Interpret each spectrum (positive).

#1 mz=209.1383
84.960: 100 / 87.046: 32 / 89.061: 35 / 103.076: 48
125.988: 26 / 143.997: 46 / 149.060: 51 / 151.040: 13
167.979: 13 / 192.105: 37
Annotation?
Ion formula probably C9H21O5+. Some main peaks are unassigned, so the spectrum may be mixed. RT = 3.9 min

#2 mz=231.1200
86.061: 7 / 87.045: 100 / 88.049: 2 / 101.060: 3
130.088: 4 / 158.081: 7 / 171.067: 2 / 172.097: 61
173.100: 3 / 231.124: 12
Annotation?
Unassigned. RT = 4.1 min

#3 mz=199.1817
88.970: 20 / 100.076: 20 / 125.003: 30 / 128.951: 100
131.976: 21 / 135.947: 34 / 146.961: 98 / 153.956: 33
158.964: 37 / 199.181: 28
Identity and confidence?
Ion formula probably C11H23N2O+. The call may need more than this one scan. Some main peaks are unassigned, so the spectrum may be mixed. RT = 4.2 min

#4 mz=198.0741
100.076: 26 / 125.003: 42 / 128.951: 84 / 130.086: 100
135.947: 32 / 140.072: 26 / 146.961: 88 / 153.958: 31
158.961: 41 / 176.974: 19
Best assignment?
Ion formula probably C7H13NNaO4+. This ion alone may not settle the call. Some main peaks are unassigned, so the spectrum may be mixed. RT = 4.2 min

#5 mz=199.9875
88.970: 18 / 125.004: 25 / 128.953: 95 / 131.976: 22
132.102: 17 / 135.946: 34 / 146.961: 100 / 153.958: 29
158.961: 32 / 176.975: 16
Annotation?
Likely inorganic or metal-containing ion. Estimated probability 0.80. RT = 4.3 min

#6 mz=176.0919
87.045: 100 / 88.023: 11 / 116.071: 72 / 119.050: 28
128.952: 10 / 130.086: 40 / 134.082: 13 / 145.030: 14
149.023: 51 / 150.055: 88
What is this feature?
C7H14NO4+; most likely C7H13NO4 as [M+H]+. No structure assigned. Estimated probability 0.85. RT = 4.4 min.
Assigned peaks: 87.045 C4H7O2+ (loss of C3H7NO2) | 116.071 C5H10NO2+ (loss of C2H4O2) | 130.086 C6H12NO2+ (loss of CH2O2) | 134.082 C5H12NO3+ (loss of C2H2O)

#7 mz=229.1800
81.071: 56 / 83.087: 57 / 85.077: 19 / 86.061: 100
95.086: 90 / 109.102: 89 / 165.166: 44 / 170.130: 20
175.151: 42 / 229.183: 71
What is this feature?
Precursor loses CH2O2 + H2O to 165.166. Low-mass fragments fit 109.102 C8H13+, 95.086 C7H11+. RT = 4.5 min

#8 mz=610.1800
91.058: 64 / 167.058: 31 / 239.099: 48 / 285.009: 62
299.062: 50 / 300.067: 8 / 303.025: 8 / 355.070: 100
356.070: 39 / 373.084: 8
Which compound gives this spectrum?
Likely siloxane background ion. Estimated probability 0.95. RT = 4.5 min

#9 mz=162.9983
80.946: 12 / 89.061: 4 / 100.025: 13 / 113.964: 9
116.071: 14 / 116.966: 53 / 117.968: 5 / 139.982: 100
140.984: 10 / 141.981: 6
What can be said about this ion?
Likely inorganic or metal-containing ion. Estimated probability 0.80. RT = 4.6 min

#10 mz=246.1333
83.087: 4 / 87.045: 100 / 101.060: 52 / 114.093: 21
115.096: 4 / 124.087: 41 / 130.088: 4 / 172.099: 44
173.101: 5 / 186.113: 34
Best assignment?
Ion formula probably C11H20NO5+. This ion alone may not settle the call. Estimated probability 0.58. RT = 4.8 min.
Assigned peaks: 83.087 C6H11+ | 87.045 C4H7O2+ | 101.060 C5H9O2+ | 130.088 C6H12NO2+ | 186.113 C9H16NO3+ (loss of C2H4O2)

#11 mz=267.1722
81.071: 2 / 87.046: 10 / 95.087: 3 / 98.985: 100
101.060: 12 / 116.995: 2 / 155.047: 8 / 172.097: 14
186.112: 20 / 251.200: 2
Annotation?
Low-mass fragments fit 101.060 C5H9O2+. Candidate ion formulas, none certain: C12H28O4P+, score 0.38. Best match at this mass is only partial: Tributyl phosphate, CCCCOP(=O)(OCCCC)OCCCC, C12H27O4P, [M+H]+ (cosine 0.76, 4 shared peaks). RT = 5.2 min

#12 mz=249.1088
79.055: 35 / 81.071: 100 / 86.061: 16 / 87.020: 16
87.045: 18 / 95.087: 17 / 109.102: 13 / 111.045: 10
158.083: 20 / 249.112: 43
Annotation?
Ion formula probably C12H18NaO4+. Estimated probability 0.69. RT = 5.3 min.
Candidates for C12H18O4 [M+Na]+, with the chance of each: 2,9-dioxabicyclo[8.2.2]tetradecane-3,8-dione, O=C1CCCCC(=O)OC2CCC(CC2)O1 (0.05) | 6-hex-5-ynoxy-6-oxohexanoic acid, C#CCCCCOC(=O)CCCCC(=O)O (0.05) | other (0.90)
Assigned peaks: 79.055 C6H7+ | 81.071 C6H9+ | 87.045 C4H7O2+ | 95.087 C7H11+ | 109.102 C8H13+ | 111.045 C6H7O2+ | 249.112 C12H18NaO4+ (precursor)

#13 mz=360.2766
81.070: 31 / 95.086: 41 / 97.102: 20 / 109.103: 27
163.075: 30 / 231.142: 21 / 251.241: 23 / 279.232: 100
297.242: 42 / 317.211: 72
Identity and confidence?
Low-mass fragments fit 95.086 C7H11+, 81.070 C6H9+. RT = 5.3 min

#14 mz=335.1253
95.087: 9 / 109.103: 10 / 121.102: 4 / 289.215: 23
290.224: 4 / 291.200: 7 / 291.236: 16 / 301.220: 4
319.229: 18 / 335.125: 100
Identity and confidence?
Ion formula C19H20NaO4+; adduct and structure open. This ion alone may not settle the call. RT = 5.4 min

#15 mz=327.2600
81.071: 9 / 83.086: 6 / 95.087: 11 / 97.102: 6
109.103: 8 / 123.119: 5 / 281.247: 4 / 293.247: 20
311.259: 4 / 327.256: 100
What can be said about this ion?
Low-mass fragments fit 97.102 C7H13+, 83.086 C6H11+. RT = 5.4 min

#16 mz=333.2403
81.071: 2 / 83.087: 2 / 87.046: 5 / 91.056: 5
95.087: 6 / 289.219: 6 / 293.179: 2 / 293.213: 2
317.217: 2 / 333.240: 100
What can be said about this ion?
Ion formula probably C19H34NaO3+. This ion alone may not settle the call. RT = 5.5 min

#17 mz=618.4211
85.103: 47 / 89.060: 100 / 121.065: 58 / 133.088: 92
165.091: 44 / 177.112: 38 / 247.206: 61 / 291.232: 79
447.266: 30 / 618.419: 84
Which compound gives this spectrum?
Low-mass fragments fit 121.065 C8H9O+, 89.060 C4H9O2+. Commonly read as 89.060 (polyethylene glycol unit), though other structures fit. RT = 5.6 min

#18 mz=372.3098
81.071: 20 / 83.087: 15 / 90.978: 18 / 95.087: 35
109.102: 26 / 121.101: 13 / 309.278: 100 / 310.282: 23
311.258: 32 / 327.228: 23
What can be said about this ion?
Low-mass fragments fit 121.101 C9H13+, 109.102 C8H13+, 81.071 C6H9+. RT = 5.6 min

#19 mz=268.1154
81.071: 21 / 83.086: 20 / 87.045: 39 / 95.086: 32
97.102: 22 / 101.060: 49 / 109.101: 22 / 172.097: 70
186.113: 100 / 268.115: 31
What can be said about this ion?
Low-mass fragments fit 109.101 C8H13+, 101.060 C5H9O2+, 97.102 C7H13+, 95.086 C7H11+, 87.045 C4H7O2+, 83.086 C6H11+, 81.071 C6H9+. Candidate ion formulas, none certain: C11H17F3NO3+, score 0.16. RT = 5.6 min

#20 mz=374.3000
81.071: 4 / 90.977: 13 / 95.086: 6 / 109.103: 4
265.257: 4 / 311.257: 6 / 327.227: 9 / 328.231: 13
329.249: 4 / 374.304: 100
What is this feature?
Low-mass fragments fit 95.086 C7H11+. RT = 5.6 min

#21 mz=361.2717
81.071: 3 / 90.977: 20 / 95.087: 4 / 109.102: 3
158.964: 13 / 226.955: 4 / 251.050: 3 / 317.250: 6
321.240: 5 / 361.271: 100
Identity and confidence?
Ion formula probably C21H38NaO3+. This ion alone may not settle the call. RT = 5.6 min

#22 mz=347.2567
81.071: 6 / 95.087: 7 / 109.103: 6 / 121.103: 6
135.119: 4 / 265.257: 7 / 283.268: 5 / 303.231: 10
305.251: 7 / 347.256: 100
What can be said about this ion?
Unknown. RT = 5.6 min

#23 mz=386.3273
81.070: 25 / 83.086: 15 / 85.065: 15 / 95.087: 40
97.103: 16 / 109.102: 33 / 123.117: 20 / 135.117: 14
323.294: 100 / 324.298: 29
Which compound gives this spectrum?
Ion formula probably C22H44NO4+. RT = 5.7 min

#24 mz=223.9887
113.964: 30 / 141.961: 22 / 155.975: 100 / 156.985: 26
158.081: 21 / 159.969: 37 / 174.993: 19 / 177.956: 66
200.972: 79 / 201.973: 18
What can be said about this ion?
Likely inorganic or metal-containing ion. Estimated probability 0.80. RT = 5.7 min

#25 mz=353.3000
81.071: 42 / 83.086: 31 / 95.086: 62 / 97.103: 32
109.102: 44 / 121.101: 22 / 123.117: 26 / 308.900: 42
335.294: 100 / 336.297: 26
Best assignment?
Low-mass fragments fit 123.117 C9H15+, 121.101 C9H13+, 109.102 C8H13+, 95.086 C7H11+, 83.086 C6H11+, 81.071 C6H9+. RT = 5.7 min

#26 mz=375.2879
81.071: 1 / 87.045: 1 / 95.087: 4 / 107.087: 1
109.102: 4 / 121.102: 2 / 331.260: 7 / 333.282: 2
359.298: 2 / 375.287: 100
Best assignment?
Low-mass fragments fit 121.102 C9H13+, 107.087 C8H11+, 87.045 C4H7O2+. RT = 5.7 min

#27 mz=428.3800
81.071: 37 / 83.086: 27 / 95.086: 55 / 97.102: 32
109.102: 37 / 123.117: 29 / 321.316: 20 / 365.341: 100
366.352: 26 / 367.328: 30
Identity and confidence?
Low-mass fragments fit 123.117 C9H15+, 109.102 C8H13+, 97.102 C7H13+, 95.086 C7H11+, 83.086 C6H11+, 81.071 C6H9+. RT = 5.8 min

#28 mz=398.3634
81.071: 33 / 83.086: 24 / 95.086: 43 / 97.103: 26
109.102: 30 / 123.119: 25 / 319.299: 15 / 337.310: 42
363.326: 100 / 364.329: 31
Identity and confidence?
Candidate ion formulas, none certain: C24H48NO3+, score 0.84. The first would be C24H47NO3 as [M+H]+. If C24H48NO3+: peaks explained: 363.326 C24H43O2+, 337.310 C22H41O2+, 109.102 C8H13+, 95.086 C7H11+, 83.086 C6H11+, 81.071 C6H9+. RT = 5.8 min

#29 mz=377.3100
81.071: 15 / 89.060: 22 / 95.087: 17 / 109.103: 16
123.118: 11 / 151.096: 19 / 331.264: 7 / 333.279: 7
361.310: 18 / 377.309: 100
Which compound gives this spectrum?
Low-mass fragments fit 89.060 C4H9O2+. Commonly read as 89.060 (polyethylene glycol unit), though other structures fit. RT = 5.8 min

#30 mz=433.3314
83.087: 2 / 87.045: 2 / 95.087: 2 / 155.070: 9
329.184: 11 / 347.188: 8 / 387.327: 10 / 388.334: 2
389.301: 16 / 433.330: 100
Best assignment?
Precursor loses CH2O2 to 387.327. Low-mass fragments fit 95.087 C7H11+, 87.045 C4H7O2+. RT = 5.8 min

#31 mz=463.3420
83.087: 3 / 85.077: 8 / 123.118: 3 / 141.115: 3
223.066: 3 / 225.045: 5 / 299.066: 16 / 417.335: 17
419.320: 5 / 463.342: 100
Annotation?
Low-mass fragments fit 85.077 C4H9N2+, 83.087 C6H11+. RT = 5.8 min

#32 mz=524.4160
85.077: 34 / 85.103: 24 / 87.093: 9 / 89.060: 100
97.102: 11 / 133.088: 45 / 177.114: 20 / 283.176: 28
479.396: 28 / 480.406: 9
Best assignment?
Precursor loses CH3NO to 479.396. Low-mass fragments fit 97.102 C7H13+, 89.060 C4H9O2+, 85.077 C4H9N2+. Commonly read as 89.060 (polyethylene glycol unit), though other structures fit. RT = 5.9 min

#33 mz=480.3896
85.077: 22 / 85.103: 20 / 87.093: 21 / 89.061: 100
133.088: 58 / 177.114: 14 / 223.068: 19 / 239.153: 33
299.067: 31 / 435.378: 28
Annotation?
No confident match or formula. RT = 5.9 min

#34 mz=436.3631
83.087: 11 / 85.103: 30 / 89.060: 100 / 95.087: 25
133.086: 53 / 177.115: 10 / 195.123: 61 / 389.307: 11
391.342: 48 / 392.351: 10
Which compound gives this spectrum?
C23H50NO6+; most likely C23H46O6 as [M+NH4]+. No structure assigned. Estimated probability 0.77. RT = 5.9 min.
Candidates for C23H46O6 [M+NH4]+, with the chance of each: CCCCCCCCCCCCCCOCCOCCOCCOCCOC=O (in silico) (0.14) | other (0.86)
Assigned peaks: 195.123 C8H19O5+ | 391.342 C22H47O5+ (loss of CH3NO)

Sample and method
Acquired on: Q-Exactive
Sample metadata: method: Q-Exactive LC-MS/MS; run type: blank
Title: 3D-Maize I
Repository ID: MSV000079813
